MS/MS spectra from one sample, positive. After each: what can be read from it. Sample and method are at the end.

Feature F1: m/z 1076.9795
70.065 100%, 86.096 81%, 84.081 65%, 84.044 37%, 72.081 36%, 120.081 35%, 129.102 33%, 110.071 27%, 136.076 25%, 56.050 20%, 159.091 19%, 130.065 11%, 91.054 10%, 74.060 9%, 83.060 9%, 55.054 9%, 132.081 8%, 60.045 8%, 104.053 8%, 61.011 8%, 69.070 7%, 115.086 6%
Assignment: Low-mass fragments fit 159.091 C10H11N2+, 136.076 C8H10NO+, 132.081 C9H10N+, 130.065 C9H8N+, 115.086 C5H11N2O+, 110.071 C5H8N3+, 91.054 C7H7+, 86.096 C5H12N+, 84.081 C5H10N+, 84.044 C4H6NO+, 83.060 C4H7N2+, 74.060 C3H8NO+, 72.081 C4H10N+, 70.065 C4H8N+, 69.070 C5H9+, 60.045 C2H6NO+, 56.050 C3H6N+, 55.054 C4H7+. Retention 5.0 min.

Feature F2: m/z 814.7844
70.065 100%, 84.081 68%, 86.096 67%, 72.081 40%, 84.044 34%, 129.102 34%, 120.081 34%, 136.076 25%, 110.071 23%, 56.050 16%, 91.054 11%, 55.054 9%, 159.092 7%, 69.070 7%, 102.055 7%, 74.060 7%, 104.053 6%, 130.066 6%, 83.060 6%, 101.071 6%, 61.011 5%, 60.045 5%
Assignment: Low-mass fragments fit 159.092 C10H11N2+, 136.076 C8H10NO+, 130.066 C9H8N+, 110.071 C5H8N3+, 102.055 C4H8NO2+, 101.071 C4H9N2O+, 91.054 C7H7+, 86.096 C5H12N+, 84.081 C5H10N+, 84.044 C4H6NO+, 83.060 C4H7N2+, 74.060 C3H8NO+, 72.081 C4H10N+, 70.065 C4H8N+, 69.070 C5H9+, 60.045 C2H6NO+, 56.050 C3H6N+, 55.054 C4H7+. Retention 5.0 min.

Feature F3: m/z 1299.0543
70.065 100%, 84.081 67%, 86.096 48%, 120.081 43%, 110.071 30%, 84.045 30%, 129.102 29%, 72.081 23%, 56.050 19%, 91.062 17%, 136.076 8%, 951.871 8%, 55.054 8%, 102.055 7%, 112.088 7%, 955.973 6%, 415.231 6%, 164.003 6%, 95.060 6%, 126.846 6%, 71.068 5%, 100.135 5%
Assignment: Low-mass fragments fit 110.071 C5H8N3+, 102.055 C4H8NO2+, 95.060 C5H7N2+, 86.096 C5H12N+, 84.081 C5H10N+, 84.045 C4H6NO+, 72.081 C4H10N+, 70.065 C4H8N+, 56.050 C3H6N+, 55.054 C4H7+. Retention 5.1 min.

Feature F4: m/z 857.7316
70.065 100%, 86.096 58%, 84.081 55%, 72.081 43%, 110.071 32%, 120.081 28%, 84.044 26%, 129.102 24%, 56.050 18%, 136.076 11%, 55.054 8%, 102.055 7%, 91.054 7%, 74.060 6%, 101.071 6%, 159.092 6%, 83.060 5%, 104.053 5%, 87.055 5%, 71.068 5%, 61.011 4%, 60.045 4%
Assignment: Low-mass fragments fit 159.092 C10H11N2+, 136.076 C8H10NO+, 110.071 C5H8N3+, 102.055 C4H8NO2+, 101.071 C4H9N2O+, 91.054 C7H7+, 86.096 C5H12N+, 84.081 C5H10N+, 84.044 C4H6NO+, 83.060 C4H7N2+, 74.060 C3H8NO+, 72.081 C4H10N+, 70.065 C4H8N+, 56.050 C3H6N+, 55.054 C4H7+. Retention 5.1 min.

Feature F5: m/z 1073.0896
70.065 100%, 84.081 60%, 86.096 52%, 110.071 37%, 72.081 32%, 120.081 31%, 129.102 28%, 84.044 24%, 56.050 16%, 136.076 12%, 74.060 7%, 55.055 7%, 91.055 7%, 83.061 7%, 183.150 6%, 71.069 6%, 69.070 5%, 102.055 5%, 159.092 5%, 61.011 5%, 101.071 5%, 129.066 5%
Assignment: Low-mass fragments fit 136.076 C8H10NO+, 110.071 C5H8N3+, 91.055 C7H7+, 86.096 C5H12N+, 84.081 C5H10N+, 84.044 C4H6NO+, 83.061 C4H7N2+, 74.060 C3H8NO+, 72.081 C4H10N+, 70.065 C4H8N+, 69.070 C5H9+, 56.050 C3H6N+, 55.055 C4H7+. Retention 5.1 min.

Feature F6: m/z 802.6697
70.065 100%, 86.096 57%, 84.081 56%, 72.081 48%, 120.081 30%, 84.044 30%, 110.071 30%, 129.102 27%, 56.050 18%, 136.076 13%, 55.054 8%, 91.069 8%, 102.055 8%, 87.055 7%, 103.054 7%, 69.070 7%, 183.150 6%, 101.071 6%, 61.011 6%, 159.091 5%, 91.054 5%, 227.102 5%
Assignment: Low-mass fragments fit 159.091 C10H11N2+, 136.076 C8H10NO+, 110.071 C5H8N3+, 103.054 C8H7+, 102.055 C4H8NO2+, 101.071 C4H9N2O+, 87.055 C3H7N2O+, 86.096 C5H12N+, 84.081 C5H10N+, 84.044 C4H6NO+, 72.081 C4H10N+, 70.065 C4H8N+, 69.070 C5H9+, 56.050 C3H6N+, 55.054 C4H7+. Retention 5.1 min.

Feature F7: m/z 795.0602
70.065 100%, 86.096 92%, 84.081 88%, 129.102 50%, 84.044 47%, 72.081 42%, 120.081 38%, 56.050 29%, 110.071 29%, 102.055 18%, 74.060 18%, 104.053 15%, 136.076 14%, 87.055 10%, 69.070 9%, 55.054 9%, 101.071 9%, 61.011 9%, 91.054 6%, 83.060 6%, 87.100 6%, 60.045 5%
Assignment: Low-mass fragments fit 136.076 C8H10NO+, 110.071 C5H8N3+, 102.055 C4H8NO2+, 101.071 C4H9N2O+, 91.054 C7H7+, 87.055 C3H7N2O+, 86.096 C5H12N+, 84.081 C5H10N+, 84.044 C4H6NO+, 83.060 C4H7N2+, 74.060 C3H8NO+, 72.081 C4H10N+, 70.065 C4H8N+, 69.070 C5H9+, 56.050 C3H6N+, 55.054 C4H7+. Retention 5.1 min.

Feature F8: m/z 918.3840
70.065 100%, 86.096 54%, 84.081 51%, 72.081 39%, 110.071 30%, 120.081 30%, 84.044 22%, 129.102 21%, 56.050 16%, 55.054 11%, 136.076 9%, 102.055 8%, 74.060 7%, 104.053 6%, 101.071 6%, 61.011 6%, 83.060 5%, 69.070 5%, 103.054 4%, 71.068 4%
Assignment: Low-mass fragments fit 136.076 C8H10NO+, 110.071 C5H8N3+, 102.055 C4H8NO2+, 101.071 C4H9N2O+, 86.096 C5H12N+, 84.081 C5H10N+, 84.044 C4H6NO+, 83.060 C4H7N2+, 74.060 C3H8NO+, 72.081 C4H10N+, 70.065 C4H8N+, 56.050 C3H6N+, 55.054 C4H7+. Retention 5.1 min.

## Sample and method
Sample origin: Mus musculus
Instrument: Q Exactive
Preparation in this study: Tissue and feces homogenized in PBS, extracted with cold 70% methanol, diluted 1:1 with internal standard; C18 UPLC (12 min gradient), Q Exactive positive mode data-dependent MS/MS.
Run details: extract: 70% methanol; material: liver
Title: BAAT knockout mouse metabolome
Repository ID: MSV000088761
